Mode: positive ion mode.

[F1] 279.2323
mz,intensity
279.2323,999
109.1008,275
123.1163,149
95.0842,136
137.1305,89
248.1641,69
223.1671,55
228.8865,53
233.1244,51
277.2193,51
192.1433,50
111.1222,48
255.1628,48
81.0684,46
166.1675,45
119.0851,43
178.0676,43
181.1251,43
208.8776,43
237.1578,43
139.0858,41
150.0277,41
Main product ions: 223.1671 C14H23O2+, 123.1163 C9H15+, 109.1008 C8H13+, 95.0842 C7H11+. Ion formula C18H31O2+; adduct and structure open. tR 6.1 min.

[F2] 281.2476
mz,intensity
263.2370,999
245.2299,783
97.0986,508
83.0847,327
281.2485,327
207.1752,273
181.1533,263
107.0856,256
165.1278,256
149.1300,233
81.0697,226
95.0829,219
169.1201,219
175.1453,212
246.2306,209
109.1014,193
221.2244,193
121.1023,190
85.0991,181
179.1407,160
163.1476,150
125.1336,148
Losses from the precursor: H2O to 263.2370, C2H4O2 to 221.2244. Ion formula C18H33O2+; adduct and structure open. A better scan would help confirm this. tR 6.5 min.

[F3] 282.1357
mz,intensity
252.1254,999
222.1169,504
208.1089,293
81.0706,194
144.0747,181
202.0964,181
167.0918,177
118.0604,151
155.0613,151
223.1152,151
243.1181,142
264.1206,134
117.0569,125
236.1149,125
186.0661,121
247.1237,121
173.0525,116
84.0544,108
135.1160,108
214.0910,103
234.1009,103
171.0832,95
Losses from the precursor: CH2O to 252.1254. Small ions: 135.1160 C10H15+, 84.0544 C3H6N3+, 81.0706 C6H9+. tR 6.3 min.

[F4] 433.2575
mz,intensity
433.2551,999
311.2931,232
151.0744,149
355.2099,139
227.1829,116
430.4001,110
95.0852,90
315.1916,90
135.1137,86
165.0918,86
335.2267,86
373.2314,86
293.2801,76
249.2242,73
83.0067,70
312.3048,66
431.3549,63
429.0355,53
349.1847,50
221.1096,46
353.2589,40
Losses from the precursor: C6H6 to 355.2099. Small ions: 95.0852 C7H11+. tR 6.2 min.

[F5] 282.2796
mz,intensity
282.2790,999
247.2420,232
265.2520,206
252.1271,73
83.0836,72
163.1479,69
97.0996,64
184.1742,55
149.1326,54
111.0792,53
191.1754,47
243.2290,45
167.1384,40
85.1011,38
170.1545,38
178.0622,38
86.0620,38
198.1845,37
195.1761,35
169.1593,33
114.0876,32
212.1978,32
Losses from the precursor: NH3 to 265.2520, H2O + NH3 to 247.2420. Main product ions: 265.2520 C18H33O+, 247.2420 C18H31+, 97.0996 C7H13+. A weak lead: FA 18:1 amide, C18H35NO, [M+H]+. tR 6.4 min.

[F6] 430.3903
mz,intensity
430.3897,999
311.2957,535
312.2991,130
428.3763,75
Ion formula C25H52NO4+; adduct and structure open. A better scan would help confirm this. tR 6.0 min.

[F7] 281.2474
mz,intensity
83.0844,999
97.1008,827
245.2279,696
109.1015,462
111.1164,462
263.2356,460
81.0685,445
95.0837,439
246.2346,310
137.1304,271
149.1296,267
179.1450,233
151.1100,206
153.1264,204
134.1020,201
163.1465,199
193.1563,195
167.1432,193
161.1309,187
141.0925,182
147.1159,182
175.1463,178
Losses from the precursor: H2O to 263.2356. Fragments: 109.1015 C8H13+, 97.1008 C7H13+, 83.0844 C6H11+. C18H33O2+; most likely C18H32O2 as [M+H]+. No structure assigned. Class: Fatty Acyls. tR 6.5 min.

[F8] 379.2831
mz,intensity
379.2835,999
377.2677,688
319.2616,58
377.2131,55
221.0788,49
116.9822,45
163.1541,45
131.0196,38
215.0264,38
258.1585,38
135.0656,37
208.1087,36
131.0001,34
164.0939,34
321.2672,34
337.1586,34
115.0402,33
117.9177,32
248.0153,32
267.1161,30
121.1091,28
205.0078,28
Tentative composition C23H39O4+. A better scan would help confirm this. tR 6.5 min.

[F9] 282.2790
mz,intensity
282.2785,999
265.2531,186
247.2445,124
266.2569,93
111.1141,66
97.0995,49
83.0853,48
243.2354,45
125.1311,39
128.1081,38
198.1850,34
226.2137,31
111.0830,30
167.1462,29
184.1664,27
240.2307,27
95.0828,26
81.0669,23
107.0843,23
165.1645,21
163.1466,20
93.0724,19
Losses from the precursor: C3H6 to 240.2307. Ion formula C18H36NO+; adduct and structure open. A better scan would help confirm this. tR 6.4 min.

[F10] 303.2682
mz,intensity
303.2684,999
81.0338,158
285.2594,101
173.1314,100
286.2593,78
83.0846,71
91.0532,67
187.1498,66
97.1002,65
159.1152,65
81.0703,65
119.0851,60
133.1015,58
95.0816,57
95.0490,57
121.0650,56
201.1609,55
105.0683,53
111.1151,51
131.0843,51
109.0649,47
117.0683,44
Peaks explained: 173.1314 C13H17+, 83.0846 C6H11+, 81.0338 C5H5O+. A weak lead: FA 21:3, C21H36O2, [M+H-H2O]+. tR 6.6 min.

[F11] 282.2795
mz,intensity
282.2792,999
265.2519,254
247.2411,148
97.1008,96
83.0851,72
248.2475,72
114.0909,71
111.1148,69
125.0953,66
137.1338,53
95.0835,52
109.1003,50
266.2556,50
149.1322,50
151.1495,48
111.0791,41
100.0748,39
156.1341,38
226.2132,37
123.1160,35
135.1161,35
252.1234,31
Losses from the precursor: NH3 to 265.2519, H2O + NH3 to 247.2411. Main product ions: 265.2519 C18H33O+, 247.2411 C18H31+, 97.1008 C7H13+. A weak lead: FA 18:1 amide, C18H35NO, [M+H]+. tR 6.4 min.

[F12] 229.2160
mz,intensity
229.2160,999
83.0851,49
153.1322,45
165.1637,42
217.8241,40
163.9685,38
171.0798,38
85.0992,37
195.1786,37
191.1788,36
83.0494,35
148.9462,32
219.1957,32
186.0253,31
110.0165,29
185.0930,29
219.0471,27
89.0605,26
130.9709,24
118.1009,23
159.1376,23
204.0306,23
Fragments: 165.1637 C12H21+, 159.1376 C9H19O2+, 83.0851 C6H11+, 83.0494 C5H7O+. C14H29O2+; most likely C14H28O2 as [M+H]+. No structure assigned. tR 6.1 min.

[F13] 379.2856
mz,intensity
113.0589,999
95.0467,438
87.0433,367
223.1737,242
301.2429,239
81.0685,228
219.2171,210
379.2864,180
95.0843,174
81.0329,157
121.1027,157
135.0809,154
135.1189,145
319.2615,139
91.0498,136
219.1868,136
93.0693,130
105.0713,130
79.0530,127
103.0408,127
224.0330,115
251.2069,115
Losses from the precursor: C2H4O2 to 319.2615. Fragments: 113.0589 C6H9O2+, 95.0843 C7H11+, 87.0433 C4H7O2+, 81.0685 C6H9+. Tentative composition C23H39O4+. tR 6.3 min.

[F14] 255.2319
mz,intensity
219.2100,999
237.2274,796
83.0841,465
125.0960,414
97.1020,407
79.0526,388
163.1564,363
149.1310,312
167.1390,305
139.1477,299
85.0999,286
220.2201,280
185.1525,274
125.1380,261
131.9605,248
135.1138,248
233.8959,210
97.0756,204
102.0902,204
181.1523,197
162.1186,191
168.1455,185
Losses from the precursor: 2 H2O to 219.2100. Assigned ions: 219.2100 C16H27+, 125.0960 C8H13O+, 83.0841 C6H11+. Ion formula C16H31O2+; adduct and structure open. Much of the strong signal is not assigned to this ion. tR 6.3 min.

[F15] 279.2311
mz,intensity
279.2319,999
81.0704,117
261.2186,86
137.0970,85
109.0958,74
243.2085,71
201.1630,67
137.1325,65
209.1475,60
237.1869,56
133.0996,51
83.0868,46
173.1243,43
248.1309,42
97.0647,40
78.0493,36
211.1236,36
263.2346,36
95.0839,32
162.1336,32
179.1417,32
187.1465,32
Losses from the precursor: H2O to 261.2186, 2 H2O to 243.2085. Ion formula C18H31O2+; adduct and structure open. tR 6.0 min.

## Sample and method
Organism: Homo sapiens
Acquired on: maXis
Study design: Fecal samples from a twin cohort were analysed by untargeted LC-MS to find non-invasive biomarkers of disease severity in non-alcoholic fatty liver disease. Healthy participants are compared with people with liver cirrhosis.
Clinical group: healthy
Material: feces
Method: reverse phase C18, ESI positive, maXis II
Extract: methanol-water (1:1)
Dataset: twin study
